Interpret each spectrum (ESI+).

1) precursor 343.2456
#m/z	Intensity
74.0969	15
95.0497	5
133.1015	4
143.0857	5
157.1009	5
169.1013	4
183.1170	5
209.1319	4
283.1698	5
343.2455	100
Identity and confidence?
The ion is C17H36NaO5+. This ion alone may not settle the call. Retention 574 s.

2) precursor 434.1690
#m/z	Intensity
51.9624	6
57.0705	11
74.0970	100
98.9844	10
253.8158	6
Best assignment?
Low-mass fragments fit 74.0970 C4H12N+, 57.0705 C4H9+. No formula scored well. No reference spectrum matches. Retention 585 s.

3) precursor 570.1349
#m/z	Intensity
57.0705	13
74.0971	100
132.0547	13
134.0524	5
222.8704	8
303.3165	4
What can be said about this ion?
Low-mass fragments fit 74.0971 C4H12N+, 57.0705 C4H9+. No formula scored well. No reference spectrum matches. Retention 587 s.

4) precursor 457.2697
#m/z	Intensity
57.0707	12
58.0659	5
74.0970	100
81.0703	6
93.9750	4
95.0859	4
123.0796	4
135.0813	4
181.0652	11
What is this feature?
Ranked ion formulas (unconfirmed): C26H37N2O5+, score 0.76. The first would be C26H36N2O5 as [M+H]+. Under C26H37N2O5+: peaks explained: 181.0652 C13H9O+, 135.0813 C9H11O+, 95.0859 C7H11+, 81.0703 C6H9+, 74.0970 C4H12N+, 58.0659 C3H8N+, 57.0707 C4H9+. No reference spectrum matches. Retention 588 s.

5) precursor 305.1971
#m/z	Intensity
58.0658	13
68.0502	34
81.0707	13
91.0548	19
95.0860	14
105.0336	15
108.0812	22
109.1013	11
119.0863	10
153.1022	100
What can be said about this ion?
Tentative composition C16H25N4O2+. Retention 592 s.
Peak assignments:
  58.0658 C3H8N+
  68.0502 C4H6N+
  81.0707 C6H9+
  91.0548 C7H7+
  95.0860 C7H11+
  105.0336 C7H5O+
  108.0812 C7H10N+
  109.1013 C8H13+
  119.0863 C9H11+
  153.1022 C8H13N2O+

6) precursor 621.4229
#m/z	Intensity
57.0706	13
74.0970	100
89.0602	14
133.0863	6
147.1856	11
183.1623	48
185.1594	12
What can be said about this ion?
Low-mass fragments fit 133.0863 C6H13O3+, 89.0602 C4H9O2+, 74.0970 C4H12N+. No formula scored well. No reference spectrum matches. Retention 598 s.

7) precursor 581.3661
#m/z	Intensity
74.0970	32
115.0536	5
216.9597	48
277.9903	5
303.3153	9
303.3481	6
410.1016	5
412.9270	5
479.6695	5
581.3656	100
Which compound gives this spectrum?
The ion is C30H54NaO9+. This ion alone may not settle the call. Retention 601 s.

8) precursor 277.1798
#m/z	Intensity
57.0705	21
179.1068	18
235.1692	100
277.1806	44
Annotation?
Tentatively (2,6-ditert-butyl-4-formylphenyl) acetate, CC(=O)Oc1c(C(C)(C)C)cc(C=O)cc1C(C)(C)C or a related isomer (C17H24O3, [M+H]+). Retention 606 s.
Chance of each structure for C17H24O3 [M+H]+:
  (2,6-ditert-butyl-4-formylphenyl) acetate, CC(=O)Oc1c(C(C)(C)C)cc(C=O)cc1C(C)(C)C (38%)
  (2,4-ditert-butyl-6-formylphenyl) acetate, CC(=O)Oc1c(C=O)cc(C(C)(C)C)cc1C(C)(C)C (5%)
  (3,6-ditert-butyl-2-formylphenyl) acetate, CC(=O)Oc1c(C(C)(C)C)ccc(C(C)(C)C)c1C=O (3%)
  CC(=O)OC=C1C=C(C(C)(C)C)C(=O)C(C(C)(C)C)=C1 (3%)
  other (51%)
Peak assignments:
  57.0705 C4H9+
  179.1068 C11H15O2+
  235.1692 C15H23O2+
  277.1806 C17H25O3+ (precursor)

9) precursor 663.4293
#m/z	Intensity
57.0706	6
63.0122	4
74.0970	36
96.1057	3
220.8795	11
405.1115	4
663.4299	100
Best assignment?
The ion is C32H64NaO12+. This ion alone may not settle the call. Retention 610 s.

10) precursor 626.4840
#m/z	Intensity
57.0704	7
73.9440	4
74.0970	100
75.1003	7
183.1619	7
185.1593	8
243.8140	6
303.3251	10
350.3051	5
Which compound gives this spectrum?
Tentative composition C32H68NO10+. This ion alone may not settle the call. Retention 613 s.
Peak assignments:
  57.0704 C4H9+
  74.0970 C4H12N+

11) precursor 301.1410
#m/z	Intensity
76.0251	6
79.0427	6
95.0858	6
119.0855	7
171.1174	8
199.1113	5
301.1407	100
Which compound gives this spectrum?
Tentative composition C16H22NaO4+. This scan alone may not settle the call. Retention 614 s.
Peak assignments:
  95.0858 C7H11+
  119.0855 C9H11+
  171.1174 C13H15+
  301.1407 C16H22NaO4+ (precursor)

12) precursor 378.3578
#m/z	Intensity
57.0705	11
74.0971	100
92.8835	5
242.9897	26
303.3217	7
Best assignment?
Low-mass fragments fit 74.0971 C4H12N+, 57.0705 C4H9+. No formula scored well. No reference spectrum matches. Retention 614 s.

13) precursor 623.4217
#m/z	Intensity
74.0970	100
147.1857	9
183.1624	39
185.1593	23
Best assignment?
Low-mass fragments fit 74.0970 C4H12N+. Ranked ion formulas (unconfirmed): C41H55N2O3+, score 0.10. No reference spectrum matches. Retention 616 s.

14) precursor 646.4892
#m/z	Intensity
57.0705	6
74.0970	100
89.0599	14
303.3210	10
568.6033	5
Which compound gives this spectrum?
Ranked ion formulas (unconfirmed): C35H68NO9+, score 0.72. Under C35H68NO9+: fragment formulas: 74.0970 C4H12N+, 57.0705 C4H9+. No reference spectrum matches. Retention 618 s.

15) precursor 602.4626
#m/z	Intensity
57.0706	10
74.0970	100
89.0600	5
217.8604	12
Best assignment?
Low-mass fragments fit 89.0600 C4H9O2+, 74.0970 C4H12N+. Ranked ion formulas (unconfirmed): C33H64NO8+, score 0.45. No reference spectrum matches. Retention 619 s.

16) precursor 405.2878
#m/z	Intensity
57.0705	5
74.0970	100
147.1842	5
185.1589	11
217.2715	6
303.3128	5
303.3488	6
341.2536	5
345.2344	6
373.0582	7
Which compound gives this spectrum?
Low-mass fragments fit 74.0970 C4H12N+, 57.0705 C4H9+. No formula scored well. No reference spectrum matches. Retention 619 s.

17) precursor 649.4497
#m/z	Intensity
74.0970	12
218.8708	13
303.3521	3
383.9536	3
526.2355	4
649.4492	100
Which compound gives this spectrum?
The ion is C32H66NaO11+. This ion alone may not settle the call. Retention 626 s.

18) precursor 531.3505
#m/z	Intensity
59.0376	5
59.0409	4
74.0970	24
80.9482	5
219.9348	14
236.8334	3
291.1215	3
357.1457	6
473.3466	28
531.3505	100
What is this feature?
The ion is C26H52NaO9+. This ion alone may not settle the call. Retention 628 s.

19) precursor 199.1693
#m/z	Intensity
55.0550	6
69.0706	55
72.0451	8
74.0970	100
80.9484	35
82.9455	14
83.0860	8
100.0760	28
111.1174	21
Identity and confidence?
The ion is C12H23O2+. Some main peaks are unassigned, so the spectrum may be mixed. Retention 632 s.

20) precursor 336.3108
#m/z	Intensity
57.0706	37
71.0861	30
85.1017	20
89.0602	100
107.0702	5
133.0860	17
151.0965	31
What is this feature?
[M+NH4]+ of C18H38O4; probably Triethylene Glycol Monododecyl Ether, CCCCCCCCCCCCOCCOCCOCCO or a near isomer. Likely class: Organooxygen compounds. Retention 632 s.
Chance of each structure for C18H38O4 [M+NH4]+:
  Triethylene Glycol Monododecyl Ether, CCCCCCCCCCCCOCCOCCOCCO (79%)
  2-[2-[2-(10-methylundecoxy)ethoxy]ethoxy]ethanol, CC(C)CCCCCCCCCOCCOCCOCCO (3%)
  other (18%)
Peak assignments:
  57.0706 C4H9+
  71.0861 C5H11+
  85.1017 C6H13+
  107.0702 C4H11O3+
  151.0965 C6H15O4+

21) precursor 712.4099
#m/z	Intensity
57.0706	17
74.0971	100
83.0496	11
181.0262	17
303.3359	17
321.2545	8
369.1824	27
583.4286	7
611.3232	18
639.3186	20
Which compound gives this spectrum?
Low-mass fragments fit 83.0496 C5H7O+, 74.0971 C4H12N+. No formula scored well. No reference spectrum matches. Retention 635 s.

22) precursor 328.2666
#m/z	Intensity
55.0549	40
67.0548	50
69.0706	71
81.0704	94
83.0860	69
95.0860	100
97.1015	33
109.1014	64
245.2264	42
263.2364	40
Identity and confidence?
Low-mass fragments fit 109.1014 C8H13+, 97.1015 C7H13+, 95.0860 C7H11+, 83.0860 C6H11+, 81.0704 C6H9+, 69.0706 C5H9+, 67.0548 C5H7+. Ranked ion formulas (unconfirmed): C19H38NOS+, score 0.37. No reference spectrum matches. Retention 642 s.

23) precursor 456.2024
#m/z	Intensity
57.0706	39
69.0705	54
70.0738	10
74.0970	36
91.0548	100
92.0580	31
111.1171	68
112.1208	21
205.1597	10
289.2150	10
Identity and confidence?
Low-mass fragments fit 111.1171 C8H15+, 91.0548 C7H7+, 74.0970 C4H12N+, 69.0705 C5H9+. Commonly read as 91.0548 (benzyl or tropylium), though other structures fit. No formula scored well. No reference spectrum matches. Retention 643 s.

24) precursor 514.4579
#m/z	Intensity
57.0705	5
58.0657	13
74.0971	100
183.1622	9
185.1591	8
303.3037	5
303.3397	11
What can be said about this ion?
Low-mass fragments fit 74.0971 C4H12N+, 58.0657 C3H8N+, 57.0705 C4H9+. Ranked ion formulas (unconfirmed): C29H60N3O4+, score 0.09. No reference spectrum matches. Retention 661 s.

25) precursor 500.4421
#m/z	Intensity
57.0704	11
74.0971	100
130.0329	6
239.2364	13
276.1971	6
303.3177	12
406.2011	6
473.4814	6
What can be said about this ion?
Low-mass fragments fit 74.0971 C4H12N+, 57.0704 C4H9+. No formula scored well. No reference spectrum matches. Retention 663 s.

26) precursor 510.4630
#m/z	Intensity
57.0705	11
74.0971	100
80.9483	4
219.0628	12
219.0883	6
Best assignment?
Low-mass fragments fit 74.0971 C4H12N+, 57.0705 C4H9+. Ranked ion formulas (unconfirmed): C30H60N3O3+, score 0.18. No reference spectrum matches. Retention 692 s.

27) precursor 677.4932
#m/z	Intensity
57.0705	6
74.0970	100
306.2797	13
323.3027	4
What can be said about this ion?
Low-mass fragments fit 74.0970 C4H12N+, 57.0705 C4H9+. No formula scored well. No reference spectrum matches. Retention 694 s.

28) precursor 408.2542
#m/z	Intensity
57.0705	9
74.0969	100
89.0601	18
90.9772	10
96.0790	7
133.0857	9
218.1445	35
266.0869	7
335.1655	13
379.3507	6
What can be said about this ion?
Low-mass fragments fit 89.0601 C4H9O2+, 74.0969 C4H12N+, 57.0705 C4H9+. Commonly read as 89.0601 (polyethylene glycol unit), though other structures fit. No formula scored well. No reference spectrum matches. Retention 714 s.

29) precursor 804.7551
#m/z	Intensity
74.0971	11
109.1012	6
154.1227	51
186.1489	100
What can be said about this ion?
Low-mass fragments fit 154.1227 C9H16NO+, 109.1012 C8H13+, 74.0971 C4H12N+. No formula scored well. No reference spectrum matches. Retention 716 s.

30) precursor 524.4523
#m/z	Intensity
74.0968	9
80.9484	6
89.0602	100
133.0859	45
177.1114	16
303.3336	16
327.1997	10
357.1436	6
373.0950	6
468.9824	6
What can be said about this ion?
Low-mass fragments fit 133.0859 C6H13O3+, 89.0602 C4H9O2+, 74.0968 C4H12N+. Commonly read as 133.0859 (polyethylene glycol unit), 89.0602 (polyethylene glycol unit), though other structures fit. No formula scored well. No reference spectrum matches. Retention 742 s.

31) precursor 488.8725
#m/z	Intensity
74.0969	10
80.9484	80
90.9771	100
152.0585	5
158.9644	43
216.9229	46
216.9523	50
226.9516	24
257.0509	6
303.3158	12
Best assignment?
Reads as inorganic or metal-containing ion. Retention 761 s.

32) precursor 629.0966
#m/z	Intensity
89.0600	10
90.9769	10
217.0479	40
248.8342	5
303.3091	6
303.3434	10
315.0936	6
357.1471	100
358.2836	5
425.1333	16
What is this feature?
Ranked ion formulas (unconfirmed): C19H34O17PS2+, score 0.78. The first would be C19H33O17PS2 as [M+H]+. Under C19H34O17PS2+: fragments: 425.1333 C13H29O13S+, 89.0600 C4H9O2+. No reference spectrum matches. Retention 788 s.

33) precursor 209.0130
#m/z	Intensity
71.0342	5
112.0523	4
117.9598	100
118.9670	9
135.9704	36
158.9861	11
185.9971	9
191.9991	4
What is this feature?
Reads as inorganic or metal-containing ion. Retention 841 s.

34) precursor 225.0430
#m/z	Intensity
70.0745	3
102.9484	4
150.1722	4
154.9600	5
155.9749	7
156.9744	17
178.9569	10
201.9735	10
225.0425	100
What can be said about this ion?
Reads as inorganic or metal-containing ion. Retention 858 s.

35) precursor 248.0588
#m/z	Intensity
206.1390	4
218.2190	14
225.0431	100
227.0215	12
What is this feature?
Reads as siloxane background ion. Retention 889 s.

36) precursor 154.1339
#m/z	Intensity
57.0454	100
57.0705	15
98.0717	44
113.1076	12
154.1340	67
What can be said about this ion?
C8H16N3+; most likely C8H15N3 as [M+H]+. No structure assigned. Retention 959 s.
Peak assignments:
  57.0454 C2H5N2+
  57.0705 C4H9+
  98.0717 C4H8N3+
  113.1076 C6H13N2+
  154.1340 C8H16N3+ (precursor)

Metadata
Source given for the study: environmental samples
Instrument: Q Exactive
Run details: material: seawater dissolved organic matter (PPL extract); method: LC-MS/MS positive mode, Q Exactive; setting: CTD cast seawater
Project: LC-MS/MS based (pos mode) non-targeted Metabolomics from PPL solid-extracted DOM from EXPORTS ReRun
Keywords: dom, EXPORTS, Marine Metabolomics
